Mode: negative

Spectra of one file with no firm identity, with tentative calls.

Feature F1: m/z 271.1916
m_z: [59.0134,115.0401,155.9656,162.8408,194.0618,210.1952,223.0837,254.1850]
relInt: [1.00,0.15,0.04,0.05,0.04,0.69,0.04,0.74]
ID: Ion formula probably C15H27O4-. Some main peaks are unassigned, so the spectrum may be mixed.

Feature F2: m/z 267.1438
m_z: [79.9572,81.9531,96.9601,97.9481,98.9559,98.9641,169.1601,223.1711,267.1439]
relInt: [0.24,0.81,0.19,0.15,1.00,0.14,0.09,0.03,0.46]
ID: Reads as inorganic or metal-containing ion.

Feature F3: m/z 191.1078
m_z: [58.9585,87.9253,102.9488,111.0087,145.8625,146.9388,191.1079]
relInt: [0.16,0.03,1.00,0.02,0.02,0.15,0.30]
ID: Ion formula probably C12H15O2-. Some main peaks are unassigned, so the spectrum may be mixed.

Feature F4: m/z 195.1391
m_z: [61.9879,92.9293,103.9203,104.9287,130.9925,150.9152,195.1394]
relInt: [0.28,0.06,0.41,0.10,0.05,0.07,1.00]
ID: Ion formula probably C12H19O2-.

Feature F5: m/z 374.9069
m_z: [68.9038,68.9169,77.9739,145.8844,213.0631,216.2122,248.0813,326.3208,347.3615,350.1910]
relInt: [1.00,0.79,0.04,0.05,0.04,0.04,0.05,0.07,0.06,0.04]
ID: Reads as inorganic or metal-containing ion.

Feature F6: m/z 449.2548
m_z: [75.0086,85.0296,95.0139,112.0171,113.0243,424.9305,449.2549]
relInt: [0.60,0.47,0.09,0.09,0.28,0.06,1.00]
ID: [M-H]- of C25H38O7; a weak lead is CC12C=CCC1C1CCC3CC(OC4OC(C(=O)O)C(O)C(O)C4O)CCC3(C)C1CC2 or something close to it.
Peak assignments: 449.2549 C25H37O7- (precursor); 113.0243 C5H5O3-; 112.0171 C5H4O3-•; 95.0139 C5H3O2-; 85.0296 C4H5O2-; 75.0086 C2H3O3-
Ranked candidates for C25H38O7 [M-H]-: CC12C=CCC1C1CCC3CC(OC4OC(C(=O)O)C(O)C(O)C4O)CCC3(C)C1CC2, p=40%; none of these, p=60%

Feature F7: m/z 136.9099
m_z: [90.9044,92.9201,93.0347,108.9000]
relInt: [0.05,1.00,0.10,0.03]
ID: Precursor loses CO2 to 92.9201.

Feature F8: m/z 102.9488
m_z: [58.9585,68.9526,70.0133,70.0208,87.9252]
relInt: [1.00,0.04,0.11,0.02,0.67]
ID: Reads as inorganic or metal-containing ion.

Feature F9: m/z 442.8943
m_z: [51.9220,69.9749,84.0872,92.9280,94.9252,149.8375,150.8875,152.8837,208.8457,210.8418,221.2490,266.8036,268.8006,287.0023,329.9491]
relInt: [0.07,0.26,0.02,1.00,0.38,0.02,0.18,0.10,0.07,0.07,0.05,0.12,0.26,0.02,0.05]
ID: Reads as inorganic or metal-containing ion.

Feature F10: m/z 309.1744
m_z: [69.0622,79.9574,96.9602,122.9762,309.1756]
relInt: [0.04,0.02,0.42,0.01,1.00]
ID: [M-H]- of C14H30O5S; probably C12-ae1s (tentative), CCCCCCCCCCCCOCCOS(=O)(=O)O or a near isomer. Likely class: Organic sulfuric acids and derivatives.
Peak assignments: 309.1756 C14H29O5S- (precursor); 96.9602 HO4S-
Ranked candidates for C14H30O5S [M-H]-: C12-ae1s (tentative), CCCCCCCCCCCCOCCOS(=O)(=O)O, p=81%; none of these, p=19%

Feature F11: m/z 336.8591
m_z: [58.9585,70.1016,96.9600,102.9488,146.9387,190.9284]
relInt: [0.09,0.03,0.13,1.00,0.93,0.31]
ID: Reads as inorganic or metal-containing ion.

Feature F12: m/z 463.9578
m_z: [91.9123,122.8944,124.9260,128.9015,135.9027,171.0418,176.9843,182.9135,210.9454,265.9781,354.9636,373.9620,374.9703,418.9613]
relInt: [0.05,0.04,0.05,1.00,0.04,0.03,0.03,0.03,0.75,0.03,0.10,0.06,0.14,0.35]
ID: Reads as inorganic or metal-containing ion.

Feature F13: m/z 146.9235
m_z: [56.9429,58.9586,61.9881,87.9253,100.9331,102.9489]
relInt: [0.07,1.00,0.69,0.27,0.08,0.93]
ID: Reads as inorganic or metal-containing ion.

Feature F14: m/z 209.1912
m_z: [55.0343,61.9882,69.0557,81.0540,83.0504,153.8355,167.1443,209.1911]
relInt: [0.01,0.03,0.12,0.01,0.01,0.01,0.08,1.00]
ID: Ion formula probably C14H25O-.

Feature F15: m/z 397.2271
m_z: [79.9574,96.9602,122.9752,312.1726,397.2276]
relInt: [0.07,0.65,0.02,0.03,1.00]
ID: [M-H]- of C18H38O7S; a weak lead is 2-[2-(2-dodecoxyethoxy)ethoxy]ethyl hydrogen sulfate, CCCCCCCCCCCCOCCOCCOCCOS(=O)(=O)O or something close to it. Likely class: Organic sulfuric acids and derivatives.
Peak assignments: 397.2276 C18H37O7S- (precursor); 96.9602 HO4S-
Ranked candidates for C18H38O7S [M-H]-: 2-[2-(2-dodecoxyethoxy)ethoxy]ethyl hydrogen sulfate, CCCCCCCCCCCCOCCOCCOCCOS(=O)(=O)O, p=59%; none of these, p=41%
